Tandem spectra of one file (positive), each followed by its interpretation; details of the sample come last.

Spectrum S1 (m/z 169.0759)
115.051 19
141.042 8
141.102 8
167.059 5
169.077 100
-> Ion formula probably C11H9N2+. Elutes at 2.6 min.

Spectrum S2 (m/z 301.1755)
114.090 22 C6H12NO+
123.079 6 C8H11O+
125.058 7 C7H9O2+
131.086 5 C10H11+
139.923 3
142.087 100 C7H12NO2+
143.088 11
144.102 7 C7H14NO2+
145.057 6
147.085 5
149.036 3
187.029 5
201.051 8 C7H9N2O5+
229.107 5 C11H17O5+ (C3H8N2 lost)
242.132 5
243.129 5
243.169 4
257.223 5
-> Likely formula C14H24N2O5 ([M+H]+, ion C14H25N2O5+). Elutes at 2.8 min.

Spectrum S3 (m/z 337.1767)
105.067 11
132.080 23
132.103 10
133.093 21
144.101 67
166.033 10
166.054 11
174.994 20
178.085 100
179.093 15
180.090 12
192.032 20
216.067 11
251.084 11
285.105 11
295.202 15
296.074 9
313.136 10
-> By mass alone: 132.103 C6H14NO2+, 132.080 C9H10N+. Elutes at 2.9 min.

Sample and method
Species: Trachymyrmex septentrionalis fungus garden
MS platform: maXis
Extract: DCM:MeOH 2:1
Method: C18 UHPLC, maXis Q-TOF ESI
Material: fungus garden
Data set: 20180213 NSF FGA metadata MassIVE
MassIVE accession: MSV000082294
